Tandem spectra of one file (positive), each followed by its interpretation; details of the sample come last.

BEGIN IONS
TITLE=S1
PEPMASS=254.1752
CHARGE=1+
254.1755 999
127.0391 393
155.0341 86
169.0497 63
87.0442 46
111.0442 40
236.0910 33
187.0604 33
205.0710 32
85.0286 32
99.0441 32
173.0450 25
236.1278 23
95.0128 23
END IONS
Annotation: Ion formula probably C14H24NO3+. Confidence 0.65. tR 1.5 min.
Assigned peaks: 254.1755 C14H24NO3+ precursor | 127.0391 C6H7O3+ | 111.0442 C6H7O2+ | 99.0441 C5H7O2+ | 95.0128 C5H3O2+ | 87.0442 C4H7O2+ | 85.0286 C4H5O2+

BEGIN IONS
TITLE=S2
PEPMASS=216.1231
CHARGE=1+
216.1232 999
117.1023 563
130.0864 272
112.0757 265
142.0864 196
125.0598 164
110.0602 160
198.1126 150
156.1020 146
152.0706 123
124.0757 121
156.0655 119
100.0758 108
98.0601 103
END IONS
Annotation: C10H18NO4+; most likely C10H17NO4 as [M+H]+. No structure assigned. Confidence 0.85. tR 1.7 min.
Assigned peaks: 216.1232 C10H18NO4+ precursor | 198.1126 C10H16NO3+ (loss of H2O) | 156.1020 C8H14NO2+ (loss of C2H4O2) | 156.0655 C7H10NO3+ (loss of C3H8O) | 152.0706 C8H10NO2+ (loss of C2H8O2) | 142.0864 C7H12NO2+ (loss of C3H6O2) | 130.0864 C6H12NO2+ (loss of C4H6O2) | 125.0598 C7H9O2+ (loss of C3H9NO2) | 124.0757 C7H10NO+ (loss of C3H8O3) | 112.0757 C6H10NO+ | 110.0602 C6H8NO+ | 100.0758 C5H10NO+ | 98.0601 C5H8NO+

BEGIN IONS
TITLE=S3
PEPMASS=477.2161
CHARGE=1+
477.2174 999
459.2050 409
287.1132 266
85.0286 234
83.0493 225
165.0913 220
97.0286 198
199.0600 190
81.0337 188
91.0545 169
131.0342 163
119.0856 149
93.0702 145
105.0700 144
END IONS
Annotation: Mass differences fit H2O to 459.2050. By mass alone: 165.0913 C10H13O2+, 131.0342 C5H7O4+, 119.0856 C9H11+, 105.0700 C8H9+, 97.0286 C5H5O2+, 93.0702 C7H9+, 91.0545 C7H7+, 85.0286 C4H5O2+, 83.0493 C5H7O+, 81.0337 C5H5O+. Formula candidates: C22H37O9S+ (100% of fragment height); C23H33N4O5S+ (96% of fragment height). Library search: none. tR 1.0 min.

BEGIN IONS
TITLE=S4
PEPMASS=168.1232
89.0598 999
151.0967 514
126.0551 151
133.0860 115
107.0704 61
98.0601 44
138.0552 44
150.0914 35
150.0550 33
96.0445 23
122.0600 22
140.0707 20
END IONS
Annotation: Likely Triethylene glycol, OCCOCCOCCO (C6H14O4, [M+NH4]+). Likely class: Organooxygen compounds. Confidence 0.81. tR 1.2 min.
Ranked candidates for C6H14O4 [M+NH4]+: Triethylene glycol, OCCOCCOCCO (0.81) | other (0.19)
Assigned peaks: 151.0967 C6H15O4+ (loss of NH3) | 133.0860 C6H13O3+ (loss of H2O + NH3) | 107.0704 C4H11O3+ from *OCCOCCO | 89.0598 C4H9O2+ from *CCOCCO

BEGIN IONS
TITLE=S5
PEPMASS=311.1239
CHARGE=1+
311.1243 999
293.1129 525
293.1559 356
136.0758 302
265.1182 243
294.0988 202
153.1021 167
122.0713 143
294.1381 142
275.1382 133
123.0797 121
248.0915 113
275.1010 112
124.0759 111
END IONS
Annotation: C14H19N2O6+; most likely C14H18N2O6 as [M+H]+. No structure assigned. Confidence 0.72. tR 1.8 min.
Assigned peaks: 311.1243 C14H19N2O6+ precursor | 293.1129 C14H17N2O5+ (loss of H2O) | 265.1182 C13H17N2O4+ (loss of CH2O2) | 248.0915 C13H14NO4+ (loss of CH5NO2) | 153.1021 C8H13N2O+ | 136.0758 C8H10NO+ | 124.0759 C7H10NO+ | 123.0797 C8H11O+

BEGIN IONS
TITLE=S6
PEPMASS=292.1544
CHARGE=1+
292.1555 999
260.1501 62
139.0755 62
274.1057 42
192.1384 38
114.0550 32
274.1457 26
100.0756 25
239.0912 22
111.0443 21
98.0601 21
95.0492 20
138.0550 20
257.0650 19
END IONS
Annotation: C16H22NO4+; most likely C16H21NO4 as [M+H]+. No structure assigned. Confidence 0.70. tR 1.5 min.
Ranked candidates for C16H21NO4 [M+H]+: 4-cyano-4-(3,4-dimethoxyphenyl)-5-methylhexanoic acid, COc1ccc(C(C#N)(CCC(=O)O)C(C)C)cc1OC (0.11) | 1-[3-(3-ethoxyphenoxy)propanoyl]piperidin-4-one, CCOc1cccc(OCCC(=O)N2CCC(=O)CC2)c1 (0.03) | other (0.86)
Assigned peaks: 292.1555 C16H22NO4+ precursor | 192.1384 C12H18NO+ | 139.0755 C8H11O2+ | 138.0550 C7H8NO2+ | 114.0550 C5H8NO2+ | 111.0443 C6H7O2+ | 100.0756 C5H10NO+ | 98.0601 C5H8NO+ | 95.0492 C6H7O+

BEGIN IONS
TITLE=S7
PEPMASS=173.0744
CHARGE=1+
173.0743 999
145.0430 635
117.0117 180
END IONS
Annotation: C7H13N2OS+; most likely C7H12N2OS as [M+H]+. No structure assigned. Confidence 0.95. tR 1.7 min.
Assigned peaks: 173.0743 C7H13N2OS+ precursor | 145.0430 C5H9N2OS+ (loss of C2H4) | 117.0117 C3H5N2OS+ (loss of C4H8)

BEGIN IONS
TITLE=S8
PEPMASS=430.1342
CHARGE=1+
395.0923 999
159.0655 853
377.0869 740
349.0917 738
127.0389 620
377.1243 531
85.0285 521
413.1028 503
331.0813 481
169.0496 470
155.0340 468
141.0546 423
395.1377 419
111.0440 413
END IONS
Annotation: C18H24NO11+; most likely C18H20O11 as [M+NH4]+. No structure assigned. Confidence 0.96. tR 1.8 min.
Assigned peaks: 377.0869 C18H17O9+ (loss of 2 H2O + NH3) | 349.0917 C17H17O8+ (loss of CH7NO3) | 331.0813 C17H15O7+ (loss of CH9NO4) | 169.0496 C8H9O4+ | 159.0655 C7H11O4+ | 155.0340 C7H7O4+ | 141.0546 C7H9O3+ | 127.0389 C6H7O3+ | 111.0440 C6H7O2+ | 85.0285 C4H5O2+

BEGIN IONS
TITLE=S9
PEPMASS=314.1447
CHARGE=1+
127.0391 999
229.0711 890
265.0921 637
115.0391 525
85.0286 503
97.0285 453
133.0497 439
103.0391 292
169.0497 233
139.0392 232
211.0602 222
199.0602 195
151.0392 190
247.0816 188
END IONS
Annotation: Tentatively COC(=O)C1(OC)CC(O)C(O)C(C(O)C(O)CO)O1 or a related isomer (C11H20O9, [M+NH4]+). Likely class: Organooxygen compounds. Confidence 0.50. tR 1.1 min.
Ranked candidates for C11H20O9 [M+NH4]+: COC(=O)C1(OC)CC(O)C(O)C(C(O)C(O)CO)O1 (0.20) | other (0.80)
Assigned peaks: 265.0921 C10H17O8+ (loss of CH7NO) | 247.0816 C10H15O7+ (loss of CH9NO2) | 229.0711 C10H13O6+ (loss of CH11NO3) | 211.0602 C10H11O5+ | 199.0602 C9H11O5+ | 169.0497 C8H9O4+ | 151.0392 C8H7O3+ | 139.0392 C7H7O3+ | 133.0497 C5H9O4+ | 127.0391 C6H7O3+ | 115.0391 C5H7O3+ | 103.0391 C4H7O3+ | 97.0285 C5H5O2+ | 85.0286 C4H5O2+

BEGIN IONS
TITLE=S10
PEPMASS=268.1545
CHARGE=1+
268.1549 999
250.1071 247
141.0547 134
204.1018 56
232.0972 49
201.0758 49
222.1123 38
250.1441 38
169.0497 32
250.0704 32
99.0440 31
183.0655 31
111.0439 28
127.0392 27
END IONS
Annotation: C14H22NO4+; most likely C14H21NO4 as [M+H]+. No structure assigned. Confidence 0.79. tR 1.9 min.
Assigned peaks: 268.1549 C14H22NO4+ precursor | 250.1441 C14H20NO3+ (loss of H2O) | 222.1123 C12H16NO3+ (loss of C2H6O) | 204.1018 C12H14NO2+ (loss of C2H8O2) | 183.0655 C9H11O4+ (loss of C5H11N) | 169.0497 C8H9O4+ (loss of C6H13N) | 141.0547 C7H9O3+ | 127.0392 C6H7O3+ | 111.0439 C6H7O2+ | 99.0440 C5H7O2+

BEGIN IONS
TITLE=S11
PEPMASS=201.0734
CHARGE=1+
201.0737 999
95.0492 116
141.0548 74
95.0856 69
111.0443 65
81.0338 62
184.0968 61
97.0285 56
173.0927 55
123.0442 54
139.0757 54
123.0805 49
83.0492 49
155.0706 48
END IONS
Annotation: C7H14NaO5+; most likely C7H14O5 as [M+Na]+. No structure assigned. This scan alone may not settle the call. Confidence 0.73. tR 1.0 min.
Assigned peaks: 201.0737 C7H14NaO5+ precursor | 141.0548 C7H9O3+ (loss of H5NaO2) | 123.0442 C7H7O2+ (loss of H7NaO3) | 111.0443 C6H7O2+ (loss of CH7NaO3) | 97.0285 C5H5O2+ | 95.0492 C6H7O+ | 83.0492 C5H7O+ | 81.0338 C5H5O+

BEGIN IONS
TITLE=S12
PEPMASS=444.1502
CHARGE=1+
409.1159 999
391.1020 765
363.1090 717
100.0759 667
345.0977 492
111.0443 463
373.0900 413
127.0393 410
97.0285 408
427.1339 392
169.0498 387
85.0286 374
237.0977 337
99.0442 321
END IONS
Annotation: Ion formula C19H26NO11+; adduct and structure open. Confidence 1.00. tR 1.6 min.
Assigned peaks: 391.1020 C19H19O9+ (loss of 2 H2O + NH3) | 363.1090 C18H19O8+ (loss of CH7NO3) | 345.0977 C18H17O7+ (loss of CH9NO4) | 237.0977 C9H17O7+ | 169.0498 C8H9O4+ | 127.0393 C6H7O3+ | 111.0443 C6H7O2+ | 99.0442 C5H7O2+ | 97.0285 C5H5O2+ | 85.0286 C4H5O2+

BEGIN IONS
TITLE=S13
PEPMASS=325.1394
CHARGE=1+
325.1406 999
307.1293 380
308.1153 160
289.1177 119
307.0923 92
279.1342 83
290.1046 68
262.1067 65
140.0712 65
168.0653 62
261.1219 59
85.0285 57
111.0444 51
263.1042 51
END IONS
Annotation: C15H21N2O6+; most likely C15H20N2O6 as [M+H]+. No structure assigned. Confidence 0.88. tR 1.7 min.
Assigned peaks: 325.1406 C15H21N2O6+ precursor | 307.1293 C15H19N2O5+ (loss of H2O) | 289.1177 C15H17N2O4+ (loss of 2 H2O) | 279.1342 C14H19N2O4+ (loss of CH2O2) | 262.1067 C14H16NO4+ (loss of CH5NO2) | 168.0653 C8H10NO3+ | 140.0712 C7H10NO2+ | 111.0444 C6H7O2+ | 85.0285 C4H5O2+

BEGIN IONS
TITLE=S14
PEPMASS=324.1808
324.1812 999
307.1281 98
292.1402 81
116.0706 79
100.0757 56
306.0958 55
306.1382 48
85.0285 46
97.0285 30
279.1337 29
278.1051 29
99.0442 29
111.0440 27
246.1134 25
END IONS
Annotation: Ion formula probably C17H26NO5+. This scan alone may not settle the call. Confidence 0.83. tR 1.7 min.
Assigned peaks: 324.1812 C17H26NO5+ precursor | 246.1134 C14H16NO3+ (loss of C3H10O2) | 116.0706 C5H10NO2+ | 111.0440 C6H7O2+ | 100.0757 C5H10NO+ | 99.0442 C5H7O2+ | 97.0285 C5H5O2+ | 85.0285 C4H5O2+

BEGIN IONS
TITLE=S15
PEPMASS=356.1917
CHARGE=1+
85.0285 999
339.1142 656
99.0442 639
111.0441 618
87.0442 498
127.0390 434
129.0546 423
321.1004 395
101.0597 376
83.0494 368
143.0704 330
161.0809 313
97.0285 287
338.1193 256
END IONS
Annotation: C14H30NO9+; most likely C14H26O9 as [M+NH4]+. No structure assigned. Confidence 0.89. tR 1.8 min.
Assigned peaks: 161.0809 C7H13O4+ | 143.0704 C7H11O3+ | 129.0546 C6H9O3+ | 127.0390 C6H7O3+ | 111.0441 C6H7O2+ | 101.0597 C5H9O2+ | 99.0442 C5H7O2+ | 97.0285 C5H5O2+ | 87.0442 C4H7O2+ | 85.0285 C4H5O2+ | 83.0494 C5H7O+

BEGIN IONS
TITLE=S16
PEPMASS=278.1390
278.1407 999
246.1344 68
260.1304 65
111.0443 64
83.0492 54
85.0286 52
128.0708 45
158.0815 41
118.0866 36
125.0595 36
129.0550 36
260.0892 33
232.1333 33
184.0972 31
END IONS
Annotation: Mass differences fit CH2O2 to 232.1333. By mass alone: 158.0815 C7H12NO3+, 129.0550 C6H9O3+, 128.0708 C6H10NO2+, 125.0595 C7H9O2+, 118.0866 C5H12NO2+, 111.0443 C6H7O2+, 85.0286 C4H5O2+, 83.0492 C5H7O+. No confident formula. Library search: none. tR 1.4 min.

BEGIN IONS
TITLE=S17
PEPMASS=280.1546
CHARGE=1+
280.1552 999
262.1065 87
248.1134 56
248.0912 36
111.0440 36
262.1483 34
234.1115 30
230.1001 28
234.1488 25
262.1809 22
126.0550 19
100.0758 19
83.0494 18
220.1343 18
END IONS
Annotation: Ion formula probably C15H22NO4+. Confidence 0.85. tR 1.3 min.
Assigned peaks: 280.1552 C15H22NO4+ precursor | 234.1488 C14H20NO2+ (loss of CH2O2) | 220.1343 C13H18NO2+ (loss of C2H4O2) | 126.0550 C6H8NO2+ | 111.0440 C6H7O2+ | 100.0758 C5H10NO+ | 83.0494 C5H7O+

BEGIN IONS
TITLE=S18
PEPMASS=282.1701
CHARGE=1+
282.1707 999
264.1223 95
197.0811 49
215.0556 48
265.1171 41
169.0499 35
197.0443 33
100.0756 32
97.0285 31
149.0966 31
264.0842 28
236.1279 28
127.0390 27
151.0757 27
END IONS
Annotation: C15H24NO4+; most likely C15H23NO4 as [M+H]+. No structure assigned. This scan alone may not settle the call. Confidence 0.76. tR 1.5 min.
Ranked candidates for C15H23NO4 [M+H]+: ethyl 4-[bis(2-hydroxypropyl)amino]benzoate, CCOC(=O)c1ccc(N(CC(C)O)CC(C)O)cc1 (0.21) | 11-azaartemisinin, CC1CCC2C(C)C(O)=NC3OC4(C)CCC1C32OO4 (0.04) | other (0.75)
Assigned peaks: 282.1707 C15H24NO4+ precursor | 236.1279 C13H18NO3+ (loss of C2H6O) | 197.0811 C10H13O4+ (loss of C5H11N) | 169.0499 C8H9O4+ | 151.0757 C9H11O2+ | 149.0966 C10H13O+ | 127.0390 C6H7O3+ | 100.0756 C5H10NO+ | 97.0285 C5H5O2+

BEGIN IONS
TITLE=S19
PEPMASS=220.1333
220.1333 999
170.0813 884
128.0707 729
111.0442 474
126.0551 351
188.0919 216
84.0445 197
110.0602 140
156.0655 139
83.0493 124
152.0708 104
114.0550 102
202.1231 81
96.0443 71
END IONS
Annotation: C13H18NO2+; most likely C13H17NO2 as [M+H]+. No structure assigned. Confidence 0.80. tR 1.5 min.
Assigned peaks: 220.1333 C13H18NO2+ precursor | 202.1231 C13H16NO+ (loss of H2O) | 152.0708 C8H10NO2+ (loss of C5H8) | 128.0707 C6H10NO2+ (loss of C7H8) | 126.0551 C6H8NO2+ (loss of C7H10) | 114.0550 C5H8NO2+ | 111.0442 C6H7O2+ | 110.0602 C6H8NO+ | 96.0443 C5H6NO+ | 84.0445 C4H6NO+ | 83.0493 C5H7O+

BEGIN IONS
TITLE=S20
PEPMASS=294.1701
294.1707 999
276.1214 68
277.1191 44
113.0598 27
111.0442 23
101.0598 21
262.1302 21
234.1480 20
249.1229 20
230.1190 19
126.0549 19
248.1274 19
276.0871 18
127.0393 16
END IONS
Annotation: Ion formula probably C16H24NO4+. Confidence 0.79. tR 1.9 min.
Assigned peaks: 294.1707 C16H24NO4+ precursor | 248.1274 C14H18NO3+ (loss of C2H6O) | 127.0393 C6H7O3+ | 126.0549 C6H8NO2+ | 113.0598 C6H9O2+ | 111.0442 C6H7O2+ | 101.0598 C5H9O2+

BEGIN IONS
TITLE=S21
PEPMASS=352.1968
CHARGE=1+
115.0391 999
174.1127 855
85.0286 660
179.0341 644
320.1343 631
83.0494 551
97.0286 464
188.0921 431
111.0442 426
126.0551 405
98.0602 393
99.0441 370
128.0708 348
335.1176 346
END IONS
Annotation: Formula candidates: C15H30NO8+ (85% of fragment height). If C15H30NO8+: peaks explained: 188.0921 C8H14NO4+, 179.0341 C9H7O4+, 174.1127 C8H16NO3+, 115.0391 C5H7O3+, 111.0442 C6H7O2+, 99.0441 C5H7O2+, 97.0286 C5H5O2+, 85.0286 C4H5O2+, 83.0494 C5H7O+. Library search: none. tR 1.0 min.

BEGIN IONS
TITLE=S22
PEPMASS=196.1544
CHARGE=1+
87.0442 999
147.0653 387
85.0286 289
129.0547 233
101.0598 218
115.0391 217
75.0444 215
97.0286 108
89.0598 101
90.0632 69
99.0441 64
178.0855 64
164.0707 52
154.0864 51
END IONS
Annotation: C8H22NO4+; most likely C8H18O4 as [M+NH4]+. No structure assigned. Confidence 0.85. tR 1.1 min.
Assigned peaks: 101.0598 C5H9O2+ (loss of C3H13NO2) | 99.0441 C5H7O2+ (loss of C3H15NO2) | 89.0598 C4H9O2+ | 87.0442 C4H7O2+ | 85.0286 C4H5O2+ | 75.0444 C3H7O2+

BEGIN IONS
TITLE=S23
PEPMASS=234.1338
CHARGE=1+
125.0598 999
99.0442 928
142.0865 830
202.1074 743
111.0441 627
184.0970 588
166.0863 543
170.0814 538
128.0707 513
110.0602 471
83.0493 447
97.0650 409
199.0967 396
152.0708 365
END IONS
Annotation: Tentatively N-(4-hydroxy-2,5-dimethoxy-6-methyloxan-3-yl)acetamide, COC1OC(C)C(OC)C(O)C1NC(C)=O or a related isomer (C10H19NO5, [M+H]+). Likely class: Organooxygen compounds. Confidence 0.50. tR 1.4 min.
Assigned peaks: 202.1074 C9H16NO4+ (loss of CH4O) | 199.0967 C10H15O4+ (loss of H2O + NH3) | 184.0970 C9H14NO3+ (loss of CH6O2) | 170.0814 C8H12NO3+ (loss of C2H8O2) | 166.0863 C9H12NO2+ (loss of CH8O3) | 152.0708 C8H10NO2+ (loss of C2H10O3) | 142.0865 C7H12NO2+ (loss of C3H8O3) | 128.0707 C6H10NO2+ | 125.0598 C7H9O2+ | 111.0441 C6H7O2+ | 110.0602 C6H8NO+ | 99.0442 C5H7O2+ | 97.0650 C6H9O+ | 83.0493 C5H7O+

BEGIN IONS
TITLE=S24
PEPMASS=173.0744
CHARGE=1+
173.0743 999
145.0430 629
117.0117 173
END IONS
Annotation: C7H13N2OS+; most likely C7H12N2OS as [M+H]+. No structure assigned. Confidence 0.95. tR 1.8 min.
Assigned peaks: 173.0743 C7H13N2OS+ precursor | 145.0430 C5H9N2OS+ (loss of C2H4) | 117.0117 C3H5N2OS+ (loss of C4H8)

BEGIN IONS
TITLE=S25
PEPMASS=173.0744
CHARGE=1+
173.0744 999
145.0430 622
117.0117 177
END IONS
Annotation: C7H13N2OS+; most likely C7H12N2OS as [M+H]+. No structure assigned. Confidence 0.95. tR 1.6 min.
Assigned peaks: 173.0744 C7H13N2OS+ precursor | 145.0430 C5H9N2OS+ (loss of C2H4) | 117.0117 C3H5N2OS+ (loss of C4H8)

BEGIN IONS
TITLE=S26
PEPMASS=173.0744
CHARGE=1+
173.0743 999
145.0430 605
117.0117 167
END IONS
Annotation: C7H13N2OS+; most likely C7H12N2OS as [M+H]+. No structure assigned. Confidence 0.95. tR 1.9 min.
Assigned peaks: 173.0743 C7H13N2OS+ precursor | 145.0430 C5H9N2OS+ (loss of C2H4) | 117.0117 C3H5N2OS+ (loss of C4H8)

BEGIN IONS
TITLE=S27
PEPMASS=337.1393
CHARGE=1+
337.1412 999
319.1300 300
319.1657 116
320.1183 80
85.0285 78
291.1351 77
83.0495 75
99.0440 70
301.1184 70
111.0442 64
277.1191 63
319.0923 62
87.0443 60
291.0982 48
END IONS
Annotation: Ion formula C16H21N2O6+; adduct and structure open. This scan alone may not settle the call. Confidence 0.96. tR 1.9 min.
Assigned peaks: 337.1412 C16H21N2O6+ precursor | 319.1300 C16H19N2O5+ (loss of H2O) | 301.1184 C16H17N2O4+ (loss of 2 H2O) | 291.1351 C15H19N2O4+ (loss of CH2O2) | 291.0982 C14H15N2O5+ (loss of C2H6O) | 277.1191 C14H17N2O4+ (loss of C2H4O2) | 111.0442 C6H7O2+ | 99.0440 C5H7O2+ | 87.0443 C4H7O2+ | 85.0285 C4H5O2+ | 83.0495 C5H7O+

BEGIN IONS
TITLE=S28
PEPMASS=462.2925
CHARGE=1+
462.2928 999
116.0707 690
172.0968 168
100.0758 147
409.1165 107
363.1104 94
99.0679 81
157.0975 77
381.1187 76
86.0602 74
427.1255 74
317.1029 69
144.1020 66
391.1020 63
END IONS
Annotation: By mass alone: 172.0968 C8H14NO3+, 157.0975 C7H13N2O2+, 144.1020 C7H14NO2+, 116.0707 C5H10NO2+, 100.0758 C5H10NO+, 86.0602 C4H8NO+. No confident formula. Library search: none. tR 1.7 min.

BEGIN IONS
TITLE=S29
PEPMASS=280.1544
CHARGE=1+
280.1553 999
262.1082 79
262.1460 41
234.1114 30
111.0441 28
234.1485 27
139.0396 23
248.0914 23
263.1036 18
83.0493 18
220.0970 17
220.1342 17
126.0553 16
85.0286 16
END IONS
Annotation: Ion formula probably C15H22NO4+. Confidence 0.85. tR 1.8 min.
Assigned peaks: 280.1553 C15H22NO4+ precursor | 234.1485 C14H20NO2+ (loss of CH2O2) | 220.1342 C13H18NO2+ (loss of C2H4O2) | 220.0970 C12H14NO3+ (loss of C3H8O) | 139.0396 C7H7O3+ | 126.0553 C6H8NO2+ | 111.0441 C6H7O2+ | 85.0286 C4H5O2+ | 83.0493 C5H7O+

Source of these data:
Source given for the study: environmental samples
Instrument: Q Exactive
Study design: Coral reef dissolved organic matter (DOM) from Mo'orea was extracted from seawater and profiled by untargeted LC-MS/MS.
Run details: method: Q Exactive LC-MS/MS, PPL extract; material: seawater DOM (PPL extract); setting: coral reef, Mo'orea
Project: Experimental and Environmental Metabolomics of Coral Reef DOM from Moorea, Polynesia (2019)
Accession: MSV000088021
